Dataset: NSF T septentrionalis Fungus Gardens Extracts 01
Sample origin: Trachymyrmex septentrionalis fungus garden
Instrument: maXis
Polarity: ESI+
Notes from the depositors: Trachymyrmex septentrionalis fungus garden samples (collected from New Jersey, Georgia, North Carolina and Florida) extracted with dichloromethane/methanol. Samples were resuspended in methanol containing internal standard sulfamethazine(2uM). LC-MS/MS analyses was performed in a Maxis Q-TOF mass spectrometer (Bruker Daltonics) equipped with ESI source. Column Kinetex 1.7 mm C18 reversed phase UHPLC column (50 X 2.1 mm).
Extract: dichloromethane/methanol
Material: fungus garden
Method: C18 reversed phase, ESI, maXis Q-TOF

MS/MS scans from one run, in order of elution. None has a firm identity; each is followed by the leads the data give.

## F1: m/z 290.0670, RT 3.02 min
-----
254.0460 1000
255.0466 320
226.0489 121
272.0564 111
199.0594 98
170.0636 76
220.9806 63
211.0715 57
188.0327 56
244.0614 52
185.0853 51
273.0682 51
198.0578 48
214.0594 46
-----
Ion formula probably C14H12NO6+. Another ion of the same compound would help confirm this.

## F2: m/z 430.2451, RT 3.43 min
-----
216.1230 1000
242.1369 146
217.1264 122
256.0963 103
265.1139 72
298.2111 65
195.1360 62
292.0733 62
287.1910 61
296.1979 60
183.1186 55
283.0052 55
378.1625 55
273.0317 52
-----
Ion formula probably C21H36NO8+. This scan alone may not settle the call. Confidence 0.77.
Peak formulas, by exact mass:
  216.1230 = C10H18NO4+

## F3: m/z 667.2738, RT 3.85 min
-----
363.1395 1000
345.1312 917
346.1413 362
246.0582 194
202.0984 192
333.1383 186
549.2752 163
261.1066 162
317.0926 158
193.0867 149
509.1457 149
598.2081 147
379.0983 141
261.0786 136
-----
Ion formula probably C34H44NaO12+. This scan alone may not settle the call. Confidence 0.64.
Peak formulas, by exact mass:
  193.0867 = C11H13O3+
  202.0984 = C13H14O2+•
  333.1383 = C11H25O11+
  345.1312 = C17H22NaO6+
  346.1413 = C19H22O6+•
  363.1395 = C17H24NaO7+
  379.0983 = C16H20NaO9+

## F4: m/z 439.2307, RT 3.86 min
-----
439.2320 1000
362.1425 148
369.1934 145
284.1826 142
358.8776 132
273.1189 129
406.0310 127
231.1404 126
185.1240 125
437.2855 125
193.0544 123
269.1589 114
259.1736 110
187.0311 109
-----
Ion formula probably C21H36NaO8+. This scan alone may not settle the call.

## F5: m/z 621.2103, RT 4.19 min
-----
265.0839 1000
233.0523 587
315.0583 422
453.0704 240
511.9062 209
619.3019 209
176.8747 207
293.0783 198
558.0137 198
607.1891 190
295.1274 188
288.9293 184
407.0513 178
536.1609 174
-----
Candidate ion formulas, none certain: C23H38N2NaO16+, score 0.09. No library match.

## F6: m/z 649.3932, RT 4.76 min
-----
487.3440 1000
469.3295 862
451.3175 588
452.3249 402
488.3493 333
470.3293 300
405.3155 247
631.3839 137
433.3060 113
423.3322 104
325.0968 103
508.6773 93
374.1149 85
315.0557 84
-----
Ion formula probably C34H58NaO10+. This scan alone may not settle the call. Confidence 0.77.
Peak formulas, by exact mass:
  423.3322 = C22H47O7+
  451.3175 = C28H44NaO3+
  452.3249 = C28H45NaO3+•
  469.3295 = C28H46NaO4+
  631.3839 = C34H56NaO9+

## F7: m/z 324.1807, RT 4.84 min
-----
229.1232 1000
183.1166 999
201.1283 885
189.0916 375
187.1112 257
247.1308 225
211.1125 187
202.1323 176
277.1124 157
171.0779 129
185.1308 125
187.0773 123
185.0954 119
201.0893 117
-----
Likely formula C17H22O5 ([M+NH4]+, ion C17H26NO5+). This scan alone may not settle the call. Confidence 0.84.
Peak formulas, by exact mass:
  183.1166 = C14H15+
  187.1112 = C13H15O+
  189.0916 = C12H13O2+
  211.1125 = C15H15O+
  229.1232 = C15H17O2+
Chance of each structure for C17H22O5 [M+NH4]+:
  28% Matricin, CC(=O)OC1CC(C)=C2C=CC(C)(O)C2C2OC(=O)C(C)C12
  10% Perymeniolide, C=C1C(=O)OC2C=C(COC(C)=O)CCC=C(CO)CCC12
  5% Eupaformonin, C=C1C(=O)OC2C=C(C)C(OC(C)=O)CC=C(C)CC(O)C12
  57% none of these

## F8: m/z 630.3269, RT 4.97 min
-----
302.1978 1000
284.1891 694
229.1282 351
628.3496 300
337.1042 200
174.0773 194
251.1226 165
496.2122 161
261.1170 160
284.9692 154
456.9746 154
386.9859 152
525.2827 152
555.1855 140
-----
Ion formula probably C34H48NO10+. This scan alone may not settle the call.

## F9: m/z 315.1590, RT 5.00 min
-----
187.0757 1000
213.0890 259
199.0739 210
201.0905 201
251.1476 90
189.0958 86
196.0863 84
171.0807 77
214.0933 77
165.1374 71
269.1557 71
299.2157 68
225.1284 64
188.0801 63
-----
Likely formula C19H22O4 ([M+H]+, ion C19H23O4+). This scan alone may not settle the call. Confidence 0.77.
Peak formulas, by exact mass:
  171.0807 = C12H11O+
  187.0757 = C12H11O2+
  201.0905 = C13H13O2+

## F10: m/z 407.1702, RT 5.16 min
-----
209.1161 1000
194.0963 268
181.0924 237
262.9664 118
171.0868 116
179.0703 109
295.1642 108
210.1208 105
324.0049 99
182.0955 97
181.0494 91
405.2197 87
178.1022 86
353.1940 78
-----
Likely formula C21H26O8 ([M+H]+, ion C21H27O8+). Class: Benzene and substituted derivatives. Confidence 0.81.
Peak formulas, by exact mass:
  179.0703 = C10H11O3+
  181.0494 = C9H9O4+
  209.1161 = C12H17O3+
Chance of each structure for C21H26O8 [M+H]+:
  11% COc1cc(CC(C)Oc2c(OC)cc(C(=O)O)cc2OC)cc(OC)c1OC (in silico)
  89% none of these

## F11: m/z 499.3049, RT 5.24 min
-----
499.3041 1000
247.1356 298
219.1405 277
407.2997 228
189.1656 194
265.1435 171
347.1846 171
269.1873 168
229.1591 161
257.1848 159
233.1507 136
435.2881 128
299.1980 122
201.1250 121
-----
Composition C30H43O6+; not identified further. This scan alone may not settle the call. Much of the strong signal is not assigned to this ion.

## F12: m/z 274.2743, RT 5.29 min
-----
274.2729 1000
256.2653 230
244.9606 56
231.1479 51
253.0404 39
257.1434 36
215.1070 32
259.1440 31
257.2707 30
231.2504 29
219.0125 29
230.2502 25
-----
Composition C16H36NO2+; not identified further. This scan alone may not settle the call.

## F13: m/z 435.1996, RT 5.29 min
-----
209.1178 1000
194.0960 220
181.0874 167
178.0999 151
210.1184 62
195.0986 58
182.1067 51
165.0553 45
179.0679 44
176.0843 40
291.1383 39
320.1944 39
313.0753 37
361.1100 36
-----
Ion formula probably C23H31O8+. This scan alone may not settle the call. Confidence 0.85.
Peak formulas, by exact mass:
  165.0553 = C9H9O3+
  209.1178 = C12H17O3+

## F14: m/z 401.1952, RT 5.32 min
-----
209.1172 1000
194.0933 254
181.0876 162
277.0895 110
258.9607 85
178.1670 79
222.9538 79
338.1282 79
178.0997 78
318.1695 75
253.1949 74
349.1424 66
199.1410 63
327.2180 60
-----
Likely formula C23H28O6 ([M+H]+, ion C23H29O6+). Confidence 0.84.
Peak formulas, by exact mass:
  194.0933 = C11H14O3+•
  209.1172 = C12H17O3+
  253.1949 = C19H25+
  349.1424 = C22H21O4+

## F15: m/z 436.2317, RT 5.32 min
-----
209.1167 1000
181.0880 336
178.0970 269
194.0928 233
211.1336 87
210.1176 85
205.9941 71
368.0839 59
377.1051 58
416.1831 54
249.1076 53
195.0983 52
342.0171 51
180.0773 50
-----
Ion formula probably C23H34NO7+. This scan alone may not settle the call. Confidence 0.75.
Peak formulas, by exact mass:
  181.0880 = C13H11N+•
  194.0928 = C11H14O3+•
  209.1167 = C12H17O3+
  211.1336 = C12H19O3+

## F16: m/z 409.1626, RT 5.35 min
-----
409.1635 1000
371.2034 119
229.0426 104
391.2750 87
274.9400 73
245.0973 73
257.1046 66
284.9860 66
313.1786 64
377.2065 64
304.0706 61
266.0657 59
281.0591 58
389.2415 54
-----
Ion formula probably C22H26NaO6+. This scan alone may not settle the call.

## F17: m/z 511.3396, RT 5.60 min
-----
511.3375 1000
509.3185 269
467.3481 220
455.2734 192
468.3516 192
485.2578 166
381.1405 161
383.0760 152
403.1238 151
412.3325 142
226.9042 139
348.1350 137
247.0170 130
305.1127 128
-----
Ion formula probably C30H48NaO5+. Much of the strong signal is not assigned to this ion.

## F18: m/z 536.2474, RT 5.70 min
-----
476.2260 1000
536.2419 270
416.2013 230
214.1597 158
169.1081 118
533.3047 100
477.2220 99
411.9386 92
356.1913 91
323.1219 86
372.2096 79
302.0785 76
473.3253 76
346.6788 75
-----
Ion formula probably C25H39NNaO10+. This scan alone may not settle the call. Confidence 0.78.
Peak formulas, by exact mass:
  214.1597 = C15H20N+
  356.1913 = C14H30NO9+
  476.2260 = C23H35NNaO8+
  536.2419 = precursor

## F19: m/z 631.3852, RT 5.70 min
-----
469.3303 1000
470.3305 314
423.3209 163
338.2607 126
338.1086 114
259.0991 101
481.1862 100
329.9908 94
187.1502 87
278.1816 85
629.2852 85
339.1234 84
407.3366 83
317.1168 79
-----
Ion formula probably C36H55O9+. This scan alone may not settle the call. Confidence 0.87.
Peak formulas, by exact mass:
  317.1168 = C21H17O3+
  338.2607 = C24H34O+•
  339.1234 = C20H19O5+
  407.3366 = C22H47O6+
  469.3303 = C30H45O4+

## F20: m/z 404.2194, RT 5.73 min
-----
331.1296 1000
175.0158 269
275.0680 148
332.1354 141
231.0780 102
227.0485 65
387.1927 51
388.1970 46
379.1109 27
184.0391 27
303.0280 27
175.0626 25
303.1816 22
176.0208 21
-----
Reads as metal adduct ion. Confidence 0.57.

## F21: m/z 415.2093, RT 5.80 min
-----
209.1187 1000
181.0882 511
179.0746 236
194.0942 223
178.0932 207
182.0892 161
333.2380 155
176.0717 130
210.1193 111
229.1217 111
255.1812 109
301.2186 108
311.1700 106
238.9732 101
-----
Ion formula probably C24H31O6+. This scan alone may not settle the call. Much of the strong signal is not assigned to this ion.

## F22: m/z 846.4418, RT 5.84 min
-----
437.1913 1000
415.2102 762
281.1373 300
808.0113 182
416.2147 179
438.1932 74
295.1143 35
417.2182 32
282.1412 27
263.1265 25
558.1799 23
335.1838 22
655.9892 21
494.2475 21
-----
Ion formula probably C48H64NO12+. Another ion of the same compound would help confirm this. Confidence 0.77.
Peak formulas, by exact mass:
  281.1373 = C15H21O5+
  415.2102 = C24H31O6+
  437.1913 = C33H25O+

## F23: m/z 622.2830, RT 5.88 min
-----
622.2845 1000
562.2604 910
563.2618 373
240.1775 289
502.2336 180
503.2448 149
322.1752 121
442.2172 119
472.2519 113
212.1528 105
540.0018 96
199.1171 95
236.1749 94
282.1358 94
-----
Ion formula probably C29H45NNaO12+. This scan alone may not settle the call. Confidence 0.71.
Peak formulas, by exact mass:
  503.2448 = C22H40NaO11+
  562.2604 = C27H41NNaO10+
  622.2845 = precursor

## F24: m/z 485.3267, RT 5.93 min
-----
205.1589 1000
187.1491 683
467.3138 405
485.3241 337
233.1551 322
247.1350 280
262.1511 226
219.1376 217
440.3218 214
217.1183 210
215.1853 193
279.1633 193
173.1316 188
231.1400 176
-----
Composition C30H45O5+; not identified further.

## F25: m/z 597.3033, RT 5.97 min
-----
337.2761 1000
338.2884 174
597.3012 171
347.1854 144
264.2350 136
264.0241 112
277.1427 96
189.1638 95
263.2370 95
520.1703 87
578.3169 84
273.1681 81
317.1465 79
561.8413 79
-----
Ion formula probably C27H50O12P+.

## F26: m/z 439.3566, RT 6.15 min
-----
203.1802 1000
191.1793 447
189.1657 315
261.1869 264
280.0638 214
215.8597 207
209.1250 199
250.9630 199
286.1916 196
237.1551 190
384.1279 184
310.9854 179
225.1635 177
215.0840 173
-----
Composition C30H47O2+; not identified further. Much of the strong signal is not assigned to this ion.

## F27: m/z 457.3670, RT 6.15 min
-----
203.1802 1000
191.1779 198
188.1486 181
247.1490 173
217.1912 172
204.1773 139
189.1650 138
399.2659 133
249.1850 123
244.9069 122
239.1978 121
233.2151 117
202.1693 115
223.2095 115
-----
Composition C30H49O3+; not identified further. Much of the strong signal is not assigned to this ion.

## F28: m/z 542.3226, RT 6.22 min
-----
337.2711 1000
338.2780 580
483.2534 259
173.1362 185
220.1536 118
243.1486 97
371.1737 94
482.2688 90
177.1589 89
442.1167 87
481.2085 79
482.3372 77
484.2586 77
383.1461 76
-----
Likely formula C26H50NO7P ([M+Na]+, ion C26H50NNaO7P+). Class: Glycerophospholipids. This scan alone may not settle the call. Confidence 0.83.
Peak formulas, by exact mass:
  220.1536 = C10H22NO4+
  337.2711 = C19H38NaO3+

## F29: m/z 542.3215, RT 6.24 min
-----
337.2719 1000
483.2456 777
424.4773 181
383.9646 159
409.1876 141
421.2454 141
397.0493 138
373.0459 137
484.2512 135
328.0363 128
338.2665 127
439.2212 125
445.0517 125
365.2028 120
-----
A weak lead: LPC 18:2, C26H50NO7P, [M+Na]+. Confidence 0.58.
Peak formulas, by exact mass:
  338.2665 = C18H37NNaO3+
  421.2454 = C22H39NaO4P+
  439.2212 = C21H37NaO6P+
  483.2456 = C23H41NaO7P+
